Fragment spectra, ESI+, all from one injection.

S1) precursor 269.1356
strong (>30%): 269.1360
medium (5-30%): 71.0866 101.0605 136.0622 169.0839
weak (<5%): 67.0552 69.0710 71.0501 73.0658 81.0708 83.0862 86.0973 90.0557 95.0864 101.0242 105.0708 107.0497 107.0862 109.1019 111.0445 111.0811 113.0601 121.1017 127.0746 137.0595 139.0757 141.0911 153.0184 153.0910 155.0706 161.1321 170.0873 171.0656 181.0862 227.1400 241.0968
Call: By mass alone: 136.0622 C5H6N5+, 113.0601 C6H9O2+, 111.0811 C7H11O+, 109.1019 C8H13+, 107.0862 C8H11+, 105.0708 C8H9+, 101.0605 C5H9O2+, 101.0242 C4H5O3+, 95.0864 C7H11+, 90.0557 C3H8NO2+, 83.0862 C6H11+, 81.0708 C6H9+, 67.0552 C5H7+. No confident formula. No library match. It comes off at 9.5 min.

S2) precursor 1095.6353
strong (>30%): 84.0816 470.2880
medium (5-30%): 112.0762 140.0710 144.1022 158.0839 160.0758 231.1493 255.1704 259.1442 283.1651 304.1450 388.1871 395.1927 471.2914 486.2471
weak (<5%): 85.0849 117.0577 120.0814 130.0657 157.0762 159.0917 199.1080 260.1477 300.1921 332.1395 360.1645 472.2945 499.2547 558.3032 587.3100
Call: By mass alone: 144.1022 C7H14NO2+, 140.0710 C7H10NO2+, 112.0762 C6H10NO+, 84.0816 C5H10N+. No confident formula. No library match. It comes off at 9.5 min.

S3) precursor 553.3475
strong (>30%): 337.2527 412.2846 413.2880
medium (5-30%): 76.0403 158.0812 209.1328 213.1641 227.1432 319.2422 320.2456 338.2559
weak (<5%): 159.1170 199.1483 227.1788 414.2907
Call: Ion formula probably C29H49N2O8+. It comes off at 9.5 min.

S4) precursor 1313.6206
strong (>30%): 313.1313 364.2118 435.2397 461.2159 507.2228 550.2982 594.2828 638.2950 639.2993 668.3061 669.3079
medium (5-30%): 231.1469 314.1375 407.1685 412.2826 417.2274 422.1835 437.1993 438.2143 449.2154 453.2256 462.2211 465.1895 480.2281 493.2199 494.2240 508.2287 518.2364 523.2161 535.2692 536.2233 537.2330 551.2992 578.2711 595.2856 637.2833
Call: C70H86N10NaO14+; most likely C35H43N5O7 as [2M+Na]+. No structure assigned. Likely class: Carboxylic acids and derivatives. Another ion of the same compound would help confirm this. Confidence 0.80. It comes off at 9.5 min.

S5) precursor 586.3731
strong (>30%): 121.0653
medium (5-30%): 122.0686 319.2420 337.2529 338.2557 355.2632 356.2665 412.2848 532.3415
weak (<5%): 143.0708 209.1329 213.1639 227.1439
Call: Ion formula probably C34H52NO7+. Confidence 0.51. It comes off at 9.4 min.
Peak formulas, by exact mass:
  m/z 121.0653 C8H9O+
  m/z 319.2420 C24H31+
  m/z 337.2529 C24H33O+
  m/z 355.2632 C24H35O2+
  m/z 412.2848 C26H38NO3+

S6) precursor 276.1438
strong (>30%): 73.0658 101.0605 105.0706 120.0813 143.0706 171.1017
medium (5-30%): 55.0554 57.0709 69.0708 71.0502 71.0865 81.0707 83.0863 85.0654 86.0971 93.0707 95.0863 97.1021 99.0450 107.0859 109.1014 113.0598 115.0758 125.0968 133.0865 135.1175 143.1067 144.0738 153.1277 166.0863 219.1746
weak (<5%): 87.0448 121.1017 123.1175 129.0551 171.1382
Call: Ion formula probably C12H22NO6+. Confidence 0.84. It comes off at 9.5 min.
Peak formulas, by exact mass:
  m/z 55.0554 C4H7+
  m/z 57.0709 C4H9+
  m/z 69.0708 C5H9+
  m/z 71.0502 C4H7O+
  m/z 71.0865 C5H11+
  m/z 73.0658 C4H9O+
  m/z 81.0707 C6H9+
  m/z 83.0863 C6H11+
  m/z 85.0654 C5H9O+
  m/z 93.0707 C7H9+
  m/z 95.0863 C7H11+
  m/z 97.1021 C7H13+
  m/z 99.0450 C5H7O2+
  m/z 101.0605 C5H9O2+
  m/z 105.0706 C8H9+
  m/z 107.0859 C8H11+
  m/z 109.1014 C8H13+
  m/z 113.0598 C6H9O2+
  m/z 115.0758 C6H11O2+
  m/z 125.0968 C8H13O+
  m/z 133.0865 C6H13O3+
  m/z 135.1175 C10H15+
  m/z 143.1067 C8H15O2+
  m/z 153.1277 C10H17O+
  m/z 166.0863 C9H12NO2+
  m/z 171.1017 C9H15O3+

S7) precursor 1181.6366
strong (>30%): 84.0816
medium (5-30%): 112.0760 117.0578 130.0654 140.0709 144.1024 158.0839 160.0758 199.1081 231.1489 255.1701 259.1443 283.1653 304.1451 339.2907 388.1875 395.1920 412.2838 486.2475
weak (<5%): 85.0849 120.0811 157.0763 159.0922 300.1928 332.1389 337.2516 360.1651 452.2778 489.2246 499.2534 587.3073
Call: By mass alone: 144.1024 C7H14NO2+, 140.0709 C7H10NO2+, 130.0654 C9H8N+, 112.0760 C6H10NO+, 84.0816 C5H10N+. No confident formula. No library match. It comes off at 9.5 min.

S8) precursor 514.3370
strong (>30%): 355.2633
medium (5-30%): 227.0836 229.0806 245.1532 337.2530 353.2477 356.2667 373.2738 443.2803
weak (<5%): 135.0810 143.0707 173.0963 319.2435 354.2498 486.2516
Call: C27H48NO8+; most likely C27H44O8 as [M+NH4]+. No structure assigned. Likely class: Steroids and steroid derivatives. Confidence 0.81. It comes off at 9.5 min.
Possible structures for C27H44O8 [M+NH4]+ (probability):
  CC(CCC(=O)OC(=O)C(O)CO)C1CCC2C3C(O)CC4CC(O)CCC4(C)C3CC(O)C12C, p=0.08
  CC(CCC(=O)O)C1CCC2C3C(O)CC4CC(OC(=O)OCCO)CCC4(C)C3CC(O)C12C (in silico), p=0.04
  something else, p=0.88
Peak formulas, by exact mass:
  m/z 135.0810 C9H11O+
  m/z 337.2530 C24H33O+
  m/z 353.2477 C24H33O2+
  m/z 354.2498 C16H36NO7+
  m/z 355.2633 C24H35O2+
  m/z 373.2738 C24H37O3+
  m/z 443.2803 C27H39O5+

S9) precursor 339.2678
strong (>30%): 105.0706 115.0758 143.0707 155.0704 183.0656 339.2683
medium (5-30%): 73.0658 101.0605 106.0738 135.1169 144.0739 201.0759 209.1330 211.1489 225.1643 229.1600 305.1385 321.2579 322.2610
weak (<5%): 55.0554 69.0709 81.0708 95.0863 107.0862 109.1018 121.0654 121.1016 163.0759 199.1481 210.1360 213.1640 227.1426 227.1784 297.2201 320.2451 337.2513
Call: Composition C24H35O+; not identified further. Possibly formed in the source. Some main peaks are unassigned, so the spectrum may be mixed. It comes off at 9.5 min.

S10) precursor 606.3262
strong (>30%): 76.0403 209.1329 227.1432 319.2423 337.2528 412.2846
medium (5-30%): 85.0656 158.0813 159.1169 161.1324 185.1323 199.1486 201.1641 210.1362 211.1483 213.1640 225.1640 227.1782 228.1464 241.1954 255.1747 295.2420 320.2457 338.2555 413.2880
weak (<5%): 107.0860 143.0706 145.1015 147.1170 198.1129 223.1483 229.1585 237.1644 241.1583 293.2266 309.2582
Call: Ion formula probably C32H48NO10+. Confidence 0.55. It comes off at 9.5 min.
Peak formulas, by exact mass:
  m/z 76.0403 C2H6NO2+
  m/z 85.0656 C5H9O+
  m/z 107.0860 C8H11+
  m/z 145.1015 C11H13+
  m/z 147.1170 C11H15+
  m/z 158.0813 C7H12NO3+
  m/z 159.1169 C12H15+
  m/z 161.1324 C12H17+
  m/z 185.1323 C14H17+
  m/z 199.1486 C15H19+
  m/z 201.1641 C15H21+
  m/z 209.1329 C16H17+
  m/z 211.1483 C16H19+
  m/z 213.1640 C16H21+
  m/z 223.1483 C17H19+
  m/z 225.1640 C17H21+
  m/z 227.1432 C16H19O+
  m/z 229.1585 C16H21O+
  m/z 237.1644 C18H21+
  m/z 241.1954 C18H25+
  m/z 255.1747 C18H23O+
  m/z 293.2266 C22H29+
  m/z 295.2420 C22H31+
  m/z 309.2582 C23H33+
  m/z 319.2423 C24H31+
  m/z 337.2528 C24H33O+
  m/z 412.2846 C26H38NO3+

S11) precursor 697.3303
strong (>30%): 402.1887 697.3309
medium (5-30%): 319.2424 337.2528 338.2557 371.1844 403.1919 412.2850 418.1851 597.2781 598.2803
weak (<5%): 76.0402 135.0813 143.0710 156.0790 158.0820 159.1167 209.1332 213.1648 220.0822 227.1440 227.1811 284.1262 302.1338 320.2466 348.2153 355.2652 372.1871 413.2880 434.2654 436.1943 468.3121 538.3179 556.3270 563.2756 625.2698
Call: By mass alone: 158.0820 C7H12NO3+, 135.0813 C9H11O+, 76.0402 C2H6NO2+. No confident formula. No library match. It comes off at 9.4 min.

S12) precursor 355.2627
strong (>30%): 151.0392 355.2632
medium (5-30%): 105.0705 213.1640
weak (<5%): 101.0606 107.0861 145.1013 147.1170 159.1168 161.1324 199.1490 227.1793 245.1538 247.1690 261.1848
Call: C24H35O2+; most likely C24H38O4 as [M+H-2H2O]+. No structure assigned. Some main peaks are unassigned, so the spectrum may be mixed. It comes off at 9.5 min.

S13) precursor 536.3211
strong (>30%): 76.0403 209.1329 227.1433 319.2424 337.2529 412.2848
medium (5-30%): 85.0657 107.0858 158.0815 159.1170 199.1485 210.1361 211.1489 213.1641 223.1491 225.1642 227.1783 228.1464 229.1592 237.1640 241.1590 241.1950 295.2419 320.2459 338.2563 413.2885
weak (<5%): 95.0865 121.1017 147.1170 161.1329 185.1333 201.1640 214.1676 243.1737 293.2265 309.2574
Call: Ion formula probably C27H47NNaO8+. Another ion of the same compound would help confirm this. Confidence 0.74. It comes off at 9.5 min.
Peak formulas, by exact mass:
  m/z 76.0403 C2H6NO2+
  m/z 85.0657 C5H9O+
  m/z 95.0865 C7H11+
  m/z 107.0858 C8H11+
  m/z 121.1017 C9H13+
  m/z 147.1170 C11H15+
  m/z 158.0815 C7H12NO3+
  m/z 159.1170 C12H15+
  m/z 161.1329 C12H17+
  m/z 185.1333 C14H17+
  m/z 199.1485 C15H19+
  m/z 201.1640 C15H21+
  m/z 209.1329 C16H17+
  m/z 211.1489 C16H19+
  m/z 213.1641 C16H21+
  m/z 223.1491 C17H19+
  m/z 225.1642 C17H21+
  m/z 227.1433 C16H19O+
  m/z 229.1592 C16H21O+
  m/z 237.1640 C18H21+
  m/z 241.1590 C17H21O+
  m/z 241.1950 C18H25+
  m/z 243.1737 C15H24NaO+
  m/z 293.2265 C22H29+
  m/z 319.2424 C24H31+

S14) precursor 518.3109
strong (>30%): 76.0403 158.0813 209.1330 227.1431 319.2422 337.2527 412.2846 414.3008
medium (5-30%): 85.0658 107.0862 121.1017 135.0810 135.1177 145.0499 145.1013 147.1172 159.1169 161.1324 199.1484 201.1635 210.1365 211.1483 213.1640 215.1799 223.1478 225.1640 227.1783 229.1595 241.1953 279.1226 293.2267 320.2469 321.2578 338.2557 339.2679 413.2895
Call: Tentative formulas, best first: C29H44NO7+ (88% of fragment height). Under C29H44NO7+: assigned ions: 414.3008 C26H40NO3+, 412.2846 C26H38NO3+, 337.2527 C24H33O+, 321.2578 C24H33+, 319.2422 C24H31+, 293.2267 C22H29+, 279.1226 C15H19O5+, 241.1953 C18H25+, 229.1595 C16H21O+, 227.1431 C16H19O+, 225.1640 C17H21+, 215.1799 C16H23+, 213.1640 C16H21+, 211.1483 C16H19+, 209.1330 C16H17+, 201.1635 C15H21+, 199.1484 C15H19+, 161.1324 C12H17+, 159.1169 C12H15+, 158.0813 C7H12NO3+, 147.1172 C11H15+, 145.1013 C11H13+, 145.0499 C6H9O4+, 135.1177 C10H15+, 135.0810 C9H11O+, 121.1017 C9H13+, 107.0862 C8H11+, 85.0658 C5H9O+, 76.0403 C2H6NO2+. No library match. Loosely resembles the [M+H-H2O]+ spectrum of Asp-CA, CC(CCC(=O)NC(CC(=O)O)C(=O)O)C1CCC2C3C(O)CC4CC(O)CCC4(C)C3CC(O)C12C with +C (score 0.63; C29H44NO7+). It comes off at 9.5 min.

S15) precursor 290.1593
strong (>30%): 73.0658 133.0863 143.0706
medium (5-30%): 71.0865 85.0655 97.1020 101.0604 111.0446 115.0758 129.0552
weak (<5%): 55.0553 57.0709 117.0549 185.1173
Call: C13H24NO6+; most likely C13H20O6 as [M+NH4]+. No structure assigned. Confidence 0.85. It comes off at 9.5 min.
Peak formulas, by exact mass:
  m/z 55.0553 C4H7+
  m/z 71.0865 C5H11+
  m/z 73.0658 C4H9O+
  m/z 85.0655 C5H9O+
  m/z 97.1020 C7H13+
  m/z 101.0604 C5H9O2+
  m/z 111.0446 C6H7O2+
  m/z 115.0758 C6H11O2+
  m/z 129.0552 C6H9O3+
  m/z 133.0863 C6H13O3+

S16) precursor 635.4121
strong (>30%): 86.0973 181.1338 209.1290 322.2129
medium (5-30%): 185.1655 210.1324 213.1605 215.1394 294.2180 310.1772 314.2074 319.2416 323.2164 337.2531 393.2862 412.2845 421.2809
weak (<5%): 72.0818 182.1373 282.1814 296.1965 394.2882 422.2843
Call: C32H55N6O7+; most likely C32H54N6O7 as [M+H]+. No structure assigned. Confidence 0.85. It comes off at 9.4 min.
Peak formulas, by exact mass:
  m/z 72.0818 C4H10N+
  m/z 86.0973 C5H12N+
  m/z 181.1338 C10H17N2O+
  m/z 185.1655 C10H21N2O+
  m/z 209.1290 C11H17N2O2+
  m/z 213.1605 C11H21N2O2+
  m/z 215.1394 C10H19N2O3+
  m/z 294.2180 C16H28N3O2+
  m/z 310.1772 C15H24N3O4+
  m/z 322.2129 C17H28N3O3+
  m/z 337.2531 C24H33O+
  m/z 421.2809 C22H37N4O4+

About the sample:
Source: Fusarium fujikuroi
Acquired on: Q Exactive
Treatment: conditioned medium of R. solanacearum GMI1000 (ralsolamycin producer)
Material: culture extract
Medium: high-nitrogen ICI medium (60 mM NH4NO3)
Title: Fusarium
